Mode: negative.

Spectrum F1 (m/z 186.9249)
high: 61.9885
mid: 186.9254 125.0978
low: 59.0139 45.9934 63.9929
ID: Formula: undetermined. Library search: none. tR 479 s. CE 77.

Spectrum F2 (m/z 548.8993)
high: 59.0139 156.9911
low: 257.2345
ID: Likely salt cluster ion: C6H12O18P2Na5-. This scan alone may not settle the call. tR 485 s. CE 77.

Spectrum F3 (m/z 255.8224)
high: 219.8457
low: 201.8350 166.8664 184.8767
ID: Reads as inorganic or metal-containing ion. tR 480 s. CE 77.

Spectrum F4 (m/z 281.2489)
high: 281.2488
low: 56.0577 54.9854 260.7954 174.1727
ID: Composition C18H33O2-; not identified further. tR 485 s. CE 77.

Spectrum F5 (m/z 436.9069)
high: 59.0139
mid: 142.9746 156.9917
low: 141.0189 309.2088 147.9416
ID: Likely salt cluster ion: C5H7O14PNa5-. tR 485 s. CE 77.

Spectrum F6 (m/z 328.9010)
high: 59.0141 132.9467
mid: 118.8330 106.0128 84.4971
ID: Likely salt cluster ion: C4H9O8ClPK2-. This scan alone may not settle the call. tR 485 s. CE 77.

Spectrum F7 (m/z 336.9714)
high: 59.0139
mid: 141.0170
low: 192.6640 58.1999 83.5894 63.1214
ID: Likely salt cluster ion: C8H12O8NaK2-. tR 485 s. CE 77.

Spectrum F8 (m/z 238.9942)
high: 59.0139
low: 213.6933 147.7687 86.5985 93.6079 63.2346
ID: Likely salt cluster ion: C4H9O8PNa-. This scan alone may not settle the call. tR 486 s. CE 77.

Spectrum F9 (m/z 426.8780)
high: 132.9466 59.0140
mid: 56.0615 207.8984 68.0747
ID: Tentative composition C16H6BrCl2O5-. This scan alone may not settle the call. tR 485 s. CE 77.

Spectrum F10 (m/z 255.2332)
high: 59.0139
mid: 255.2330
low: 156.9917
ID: Likely formula C16H32O2 ([M-H]-, ion C16H31O2-). The spectrum may be mixed. tR 486 s. CE 77.
Chance of each structure for C16H32O2 [M-H]-: 0.28 Tetradecyl acetate, CCCCCCCCCCCCCCOC(C)=O | 0.03 tetradecan-7-yl acetate, CCCCCCCC(CCCCCC)OC(C)=O | 0.03 tetradecan-2-yl acetate, CCCCCCCCCCCCC(C)OC(C)=O | 0.03 tetradecan-6-yl acetate, CCCCCCCCC(CCCCC)OC(C)=O | 0.63 not listed

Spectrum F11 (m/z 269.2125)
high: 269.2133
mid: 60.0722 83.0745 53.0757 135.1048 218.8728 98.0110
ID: Tentative composition C16H29O3-. This scan alone may not settle the call. tR 484 s. CE 77.

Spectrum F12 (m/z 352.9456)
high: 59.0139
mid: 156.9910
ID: Likely salt cluster ion: C6H12O10PK2-. This scan alone may not settle the call. tR 483 s. CE 77.

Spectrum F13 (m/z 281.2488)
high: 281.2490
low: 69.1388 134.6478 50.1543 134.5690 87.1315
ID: Tentative composition C18H33O2-. This scan alone may not settle the call. tR 481 s. CE 77.

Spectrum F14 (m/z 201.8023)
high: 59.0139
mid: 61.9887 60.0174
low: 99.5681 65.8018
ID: Reads as inorganic or metal-containing ion. This scan alone may not settle the call. tR 482 s. CE 77.

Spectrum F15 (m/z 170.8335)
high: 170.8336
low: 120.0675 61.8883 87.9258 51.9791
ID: Reads as inorganic or metal-containing ion. tR 480 s. CE 77.

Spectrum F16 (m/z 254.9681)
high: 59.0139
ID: Likely salt cluster ion: C6H9O6K2-. tR 484 s. CE 77.

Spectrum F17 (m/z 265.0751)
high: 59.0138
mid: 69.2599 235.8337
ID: Tentative composition C10H17O6S-. This scan alone may not settle the call. tR 483 s. CE 77.

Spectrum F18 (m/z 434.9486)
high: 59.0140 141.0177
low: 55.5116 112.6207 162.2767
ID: Likely salt cluster ion: C8H15O12PNaK2-. tR 485 s. CE 77.

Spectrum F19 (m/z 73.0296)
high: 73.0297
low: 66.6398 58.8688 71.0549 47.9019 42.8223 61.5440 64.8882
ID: Composition C3H5O2-; not identified further. tR 484 s. CE 77.

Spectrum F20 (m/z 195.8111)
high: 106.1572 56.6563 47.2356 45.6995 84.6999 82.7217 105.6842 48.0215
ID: Reads as inorganic or metal-containing ion. This scan alone may not settle the call. tR 482 s. CE 77.

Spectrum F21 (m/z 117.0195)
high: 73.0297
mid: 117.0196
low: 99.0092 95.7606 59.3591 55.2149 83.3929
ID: Losses from the precursor: CO2 to 73.0297. [M-H]- of C4H6O4; best candidate, uncertain: Succinic acid, O=C(O)CCC(=O)O. tR 483 s. CE 77.
Chance of each structure for C4H6O4 [M-H]-: 0.50 Succinic acid, O=C(O)CCC(=O)O | 0.50 not listed

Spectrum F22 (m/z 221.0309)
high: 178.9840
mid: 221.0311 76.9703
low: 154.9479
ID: Reads as inorganic or metal-containing ion. tR 483 s. CE 77.

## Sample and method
Organism or sample type: Escherichia coli
Instrument: Thermo Orbitrap Exploris 240
Sample: strain: clinical isolate; dose: 4x MIC; time: 2 h; material: bacterial cell pellet
Title: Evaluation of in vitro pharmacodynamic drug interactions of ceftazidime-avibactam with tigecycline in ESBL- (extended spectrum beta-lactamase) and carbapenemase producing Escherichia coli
